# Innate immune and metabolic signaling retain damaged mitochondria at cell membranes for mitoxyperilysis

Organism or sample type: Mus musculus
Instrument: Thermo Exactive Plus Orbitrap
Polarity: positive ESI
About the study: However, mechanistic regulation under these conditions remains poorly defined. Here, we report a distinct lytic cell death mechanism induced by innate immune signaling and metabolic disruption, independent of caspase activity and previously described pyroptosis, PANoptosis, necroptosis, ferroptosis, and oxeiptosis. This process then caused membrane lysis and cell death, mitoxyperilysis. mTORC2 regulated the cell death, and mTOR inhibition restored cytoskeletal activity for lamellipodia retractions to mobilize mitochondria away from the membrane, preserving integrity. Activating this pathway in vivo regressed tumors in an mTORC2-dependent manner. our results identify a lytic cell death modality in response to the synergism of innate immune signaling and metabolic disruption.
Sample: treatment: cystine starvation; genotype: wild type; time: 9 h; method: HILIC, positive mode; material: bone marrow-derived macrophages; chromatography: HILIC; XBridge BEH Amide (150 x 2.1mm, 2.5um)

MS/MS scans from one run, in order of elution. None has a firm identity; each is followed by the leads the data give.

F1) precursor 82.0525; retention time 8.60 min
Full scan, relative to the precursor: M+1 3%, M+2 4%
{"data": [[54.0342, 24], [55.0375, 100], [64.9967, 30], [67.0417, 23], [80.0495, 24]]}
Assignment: By mass alone: 54.0342 C3H4N+.

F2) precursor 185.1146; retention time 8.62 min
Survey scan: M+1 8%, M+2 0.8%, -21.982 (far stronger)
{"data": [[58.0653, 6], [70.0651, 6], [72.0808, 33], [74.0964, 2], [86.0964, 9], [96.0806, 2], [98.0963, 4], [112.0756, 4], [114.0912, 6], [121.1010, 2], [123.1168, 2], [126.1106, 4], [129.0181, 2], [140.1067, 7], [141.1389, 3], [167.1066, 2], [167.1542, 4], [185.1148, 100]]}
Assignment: By mass alone: 114.0912 C6H12NO+, 112.0756 C6H10NO+, 74.0964 C4H12N+.

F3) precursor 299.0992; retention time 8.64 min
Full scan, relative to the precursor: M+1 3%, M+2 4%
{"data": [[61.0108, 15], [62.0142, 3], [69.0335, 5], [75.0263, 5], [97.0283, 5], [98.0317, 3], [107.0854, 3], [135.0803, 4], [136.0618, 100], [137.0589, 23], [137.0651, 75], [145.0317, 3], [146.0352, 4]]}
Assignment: Likely 5'-methylthioadenosine, CSCC1OC(n2cnc3c(N)ncnc32)C(O)C1O (C11H15N5O3S, [M+H]+). Likely class: 5'-deoxyribonucleosides. What was isolated is the M+1 isotope of that ion.

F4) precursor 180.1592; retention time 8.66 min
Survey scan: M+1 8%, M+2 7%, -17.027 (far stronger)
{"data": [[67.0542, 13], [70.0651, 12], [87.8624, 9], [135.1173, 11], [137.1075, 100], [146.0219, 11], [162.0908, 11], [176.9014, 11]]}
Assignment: Not annotated.

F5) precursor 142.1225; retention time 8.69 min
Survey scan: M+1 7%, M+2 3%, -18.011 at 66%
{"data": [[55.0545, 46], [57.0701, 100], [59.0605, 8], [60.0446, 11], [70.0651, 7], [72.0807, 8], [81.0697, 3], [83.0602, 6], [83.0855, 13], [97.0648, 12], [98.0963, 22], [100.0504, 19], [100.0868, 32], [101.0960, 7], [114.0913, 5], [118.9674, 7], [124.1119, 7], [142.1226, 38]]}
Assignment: Tentative composition C8H16NO+.
Fragment ions: 55.0545 C4H7+; 57.0701 C4H9+; 60.0446 C2H6NO+; 70.0651 C4H8N+; 72.0807 C4H10N+; 83.0855 C6H11+; 97.0648 C6H9O+; 98.0963 C6H12N+; 101.0960 C6H13O+; 114.0913 C6H12NO+; 124.1119 C8H14N+; 142.1226 precursor

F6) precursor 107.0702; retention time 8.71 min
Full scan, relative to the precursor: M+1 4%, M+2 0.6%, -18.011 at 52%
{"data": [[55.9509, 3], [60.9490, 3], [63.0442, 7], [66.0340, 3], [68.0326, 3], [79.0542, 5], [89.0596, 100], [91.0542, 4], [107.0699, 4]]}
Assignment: Tentatively Diethylene glycol, OCCOCCO or a related isomer (C4H10O3, [M+H]+). Likely class: Organooxygen compounds.
Chance of each structure for C4H10O3 [M+H]+: Diethylene glycol, OCCOCCO 0.47; other 0.53
Fragment ions: 63.0442 C2H7O2+; 89.0596 C4H9O2+; 107.0699 precursor

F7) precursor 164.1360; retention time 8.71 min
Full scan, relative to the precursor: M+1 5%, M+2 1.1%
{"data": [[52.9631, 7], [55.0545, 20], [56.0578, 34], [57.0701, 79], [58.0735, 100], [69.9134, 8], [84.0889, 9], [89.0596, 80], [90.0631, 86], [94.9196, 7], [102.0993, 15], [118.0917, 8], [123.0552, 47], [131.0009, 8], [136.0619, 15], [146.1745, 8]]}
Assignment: Not annotated.

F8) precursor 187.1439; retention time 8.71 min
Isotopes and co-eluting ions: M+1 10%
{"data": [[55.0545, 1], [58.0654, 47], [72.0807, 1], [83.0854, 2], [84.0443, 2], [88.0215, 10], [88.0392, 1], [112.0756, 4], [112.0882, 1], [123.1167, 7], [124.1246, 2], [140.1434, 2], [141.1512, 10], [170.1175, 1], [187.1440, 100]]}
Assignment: Tentatively 2,2,6,6-tetramethyl-4-nitropiperidine, CC1(C)CC([N+](=O)[O-])CC(C)(C)N1 (C9H18N2O2, [M+H]+).
Chance of each structure for C9H18N2O2 [M+H]+: 2,2,6,6-tetramethyl-4-nitropiperidine, CC1(C)CC([N+](=O)[O-])CC(C)(C)N1 0.62; other 0.38
Fragment ions: 58.0654 C3H8N+; 83.0854 C6H11+; 84.0443 C4H6NO+; 112.0756 C6H10NO+; 187.1440 precursor

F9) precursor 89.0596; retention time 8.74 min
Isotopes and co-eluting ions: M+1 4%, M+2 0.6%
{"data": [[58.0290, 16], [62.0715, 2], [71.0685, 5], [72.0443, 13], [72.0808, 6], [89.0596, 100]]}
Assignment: Tentative composition C4H9O2+. May be an in-source fragment.

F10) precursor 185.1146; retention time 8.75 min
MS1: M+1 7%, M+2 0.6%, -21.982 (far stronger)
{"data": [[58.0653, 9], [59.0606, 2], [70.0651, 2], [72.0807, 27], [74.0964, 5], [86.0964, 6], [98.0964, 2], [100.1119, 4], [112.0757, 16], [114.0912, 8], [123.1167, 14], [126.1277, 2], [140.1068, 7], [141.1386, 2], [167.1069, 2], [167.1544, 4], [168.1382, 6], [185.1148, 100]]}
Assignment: By mass alone: 140.1068 C8H14NO+, 114.0912 C6H12NO+, 112.0757 C6H10NO+, 74.0964 C4H12N+.

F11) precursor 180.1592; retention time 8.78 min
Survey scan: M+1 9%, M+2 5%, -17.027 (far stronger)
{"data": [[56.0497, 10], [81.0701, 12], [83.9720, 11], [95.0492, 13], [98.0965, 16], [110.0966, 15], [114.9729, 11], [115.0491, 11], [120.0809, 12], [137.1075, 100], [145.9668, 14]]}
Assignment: Not annotated.

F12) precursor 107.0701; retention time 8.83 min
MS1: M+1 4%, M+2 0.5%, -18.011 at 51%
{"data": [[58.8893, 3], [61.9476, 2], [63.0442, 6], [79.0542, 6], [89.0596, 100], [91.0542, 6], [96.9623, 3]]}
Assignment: Tentatively Diethylene glycol, OCCOCCO or a related isomer (C4H10O3, [M+H]+).
Chance of each structure for C4H10O3 [M+H]+: Diethylene glycol, OCCOCCO 0.47; other 0.53
Fragment ions: 63.0442 C2H7O2+; 89.0596 C4H9O2+

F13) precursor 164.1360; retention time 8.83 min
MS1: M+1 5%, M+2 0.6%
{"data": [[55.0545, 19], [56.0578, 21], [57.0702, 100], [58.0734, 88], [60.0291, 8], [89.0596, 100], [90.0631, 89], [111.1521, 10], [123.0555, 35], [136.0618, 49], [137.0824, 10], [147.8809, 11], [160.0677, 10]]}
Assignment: Unassigned.

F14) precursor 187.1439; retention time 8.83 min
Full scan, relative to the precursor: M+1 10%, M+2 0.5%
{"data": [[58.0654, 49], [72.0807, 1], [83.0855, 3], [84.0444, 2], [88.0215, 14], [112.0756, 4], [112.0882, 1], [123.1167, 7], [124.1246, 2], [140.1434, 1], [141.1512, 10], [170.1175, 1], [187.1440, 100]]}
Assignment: Tentatively 2,2,6,6-tetramethyl-4-nitropiperidine, CC1(C)CC([N+](=O)[O-])CC(C)(C)N1 (C9H18N2O2, [M+H]+).
Chance of each structure for C9H18N2O2 [M+H]+: 2,2,6,6-tetramethyl-4-nitropiperidine, CC1(C)CC([N+](=O)[O-])CC(C)(C)N1 0.62; other 0.38
Fragment ions: 58.0654 C3H8N+; 83.0855 C6H11+; 112.0756 C6H10NO+; 187.1440 precursor

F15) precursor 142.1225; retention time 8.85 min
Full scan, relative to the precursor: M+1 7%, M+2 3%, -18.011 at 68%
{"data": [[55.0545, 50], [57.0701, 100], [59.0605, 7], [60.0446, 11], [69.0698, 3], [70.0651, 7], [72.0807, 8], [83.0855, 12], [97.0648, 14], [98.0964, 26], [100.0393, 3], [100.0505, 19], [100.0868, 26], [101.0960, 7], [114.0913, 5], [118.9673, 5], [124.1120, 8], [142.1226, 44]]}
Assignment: Tentative composition C8H16NO+.
Fragment ions: 55.0545 C4H7+; 57.0701 C4H9+; 60.0446 C2H6NO+; 70.0651 C4H8N+; 72.0807 C4H10N+; 83.0855 C6H11+; 97.0648 C6H9O+; 98.0964 C6H12N+; 101.0960 C6H13O+; 114.0913 C6H12NO+; 124.1120 C8H14N+; 142.1226 precursor

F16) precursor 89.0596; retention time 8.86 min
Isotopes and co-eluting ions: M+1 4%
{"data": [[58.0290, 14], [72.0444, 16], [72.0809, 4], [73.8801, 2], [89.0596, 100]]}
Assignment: Tentative composition C4H9O2+. May be an in-source fragment.

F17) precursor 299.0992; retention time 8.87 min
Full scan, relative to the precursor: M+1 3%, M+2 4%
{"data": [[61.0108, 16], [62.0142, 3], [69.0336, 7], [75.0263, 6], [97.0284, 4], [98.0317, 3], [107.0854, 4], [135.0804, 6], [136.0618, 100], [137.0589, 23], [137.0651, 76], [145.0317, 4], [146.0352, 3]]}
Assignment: Likely 5'-methylthioadenosine, CSCC1OC(n2cnc3c(N)ncnc32)C(O)C1O (C11H15N5O3S, [M+H]+). Likely class: 5'-deoxyribonucleosides. What was isolated is the M+1 isotope of that ion.

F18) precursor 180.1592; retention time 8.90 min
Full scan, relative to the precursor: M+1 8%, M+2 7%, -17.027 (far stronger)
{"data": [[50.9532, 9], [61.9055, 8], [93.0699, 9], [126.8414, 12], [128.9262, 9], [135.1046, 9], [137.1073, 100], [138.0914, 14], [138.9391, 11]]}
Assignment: No confident match or formula.

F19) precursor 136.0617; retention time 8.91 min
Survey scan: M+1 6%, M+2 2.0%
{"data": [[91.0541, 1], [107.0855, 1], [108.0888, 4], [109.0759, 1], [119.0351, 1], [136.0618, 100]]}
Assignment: Tentative composition C5H6N5+.

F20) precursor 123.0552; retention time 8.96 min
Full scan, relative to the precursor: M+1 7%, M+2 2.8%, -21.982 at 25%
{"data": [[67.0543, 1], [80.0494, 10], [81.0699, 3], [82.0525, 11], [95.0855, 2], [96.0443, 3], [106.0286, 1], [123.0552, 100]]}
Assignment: Tentatively Nicotinamide, NC(=O)c1cccnc1 (C6H6N2O, [M+H]+). Likely class: Pyridines and derivatives.
Chance of each structure for C6H6N2O [M+H]+: Nicotinamide, NC(=O)c1cccnc1 0.63; other 0.37
Fragment ions: 67.0543 C5H7+; 80.0494 C5H6N+; 96.0443 C5H6NO+; 106.0286 C6H4NO+; 123.0552 precursor

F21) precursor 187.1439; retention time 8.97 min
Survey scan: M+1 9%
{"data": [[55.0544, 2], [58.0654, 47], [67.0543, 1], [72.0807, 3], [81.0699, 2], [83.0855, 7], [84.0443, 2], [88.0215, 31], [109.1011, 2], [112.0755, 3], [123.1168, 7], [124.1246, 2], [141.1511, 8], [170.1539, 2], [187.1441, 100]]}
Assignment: Tentatively 2,2,6,6-tetramethyl-4-nitropiperidine, CC1(C)CC([N+](=O)[O-])CC(C)(C)N1 (C9H18N2O2, [M+H]+).
Chance of each structure for C9H18N2O2 [M+H]+: 2,2,6,6-tetramethyl-4-nitropiperidine, CC1(C)CC([N+](=O)[O-])CC(C)(C)N1 0.59; other 0.41
Fragment ions: 55.0544 C4H7+; 58.0654 C3H8N+; 72.0807 C4H10N+; 83.0855 C6H11+; 109.1011 C8H13+; 112.0755 C6H10NO+; 187.1441 precursor

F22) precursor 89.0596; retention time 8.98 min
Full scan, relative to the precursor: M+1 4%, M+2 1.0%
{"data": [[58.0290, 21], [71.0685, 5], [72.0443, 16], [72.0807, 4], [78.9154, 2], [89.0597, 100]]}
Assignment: By mass alone: 58.0290 C2H4NO+.

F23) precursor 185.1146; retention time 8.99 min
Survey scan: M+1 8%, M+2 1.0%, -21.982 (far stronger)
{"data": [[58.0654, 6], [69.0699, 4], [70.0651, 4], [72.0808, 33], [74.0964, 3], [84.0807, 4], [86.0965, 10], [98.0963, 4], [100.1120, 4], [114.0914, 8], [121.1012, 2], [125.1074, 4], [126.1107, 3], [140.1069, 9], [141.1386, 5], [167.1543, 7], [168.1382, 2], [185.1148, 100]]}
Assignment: By mass alone: 140.1069 C8H14NO+, 125.1074 C7H13N2+, 114.0914 C6H12NO+, 74.0964 C4H12N+.

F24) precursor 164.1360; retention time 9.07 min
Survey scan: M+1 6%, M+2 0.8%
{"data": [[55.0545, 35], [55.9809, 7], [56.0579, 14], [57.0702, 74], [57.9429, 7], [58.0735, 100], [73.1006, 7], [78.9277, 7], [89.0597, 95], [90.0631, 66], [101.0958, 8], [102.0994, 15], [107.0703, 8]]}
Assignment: No annotation.

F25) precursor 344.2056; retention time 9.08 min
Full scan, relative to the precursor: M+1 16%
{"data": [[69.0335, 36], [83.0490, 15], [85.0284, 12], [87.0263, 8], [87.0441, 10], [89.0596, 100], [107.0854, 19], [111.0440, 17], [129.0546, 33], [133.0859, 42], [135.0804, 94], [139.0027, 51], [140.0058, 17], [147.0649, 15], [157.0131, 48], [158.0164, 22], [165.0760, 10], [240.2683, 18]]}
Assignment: Likely formula C17H26O6 ([M+NH4]+, ion C17H30NO6+).
Fragment ions: 69.0335 C4H5O+; 83.0490 C5H7O+; 85.0284 C4H5O2+; 87.0441 C4H7O2+; 89.0596 C4H9O2+; 107.0854 C8H11+; 111.0440 C6H7O2+; 129.0546 C6H9O3+; 133.0859 C6H13O3+; 135.0804 C9H11O+; 147.0649 C6H11O4+; 157.0131 C6H5O5+; 165.0760 C6H13O5+
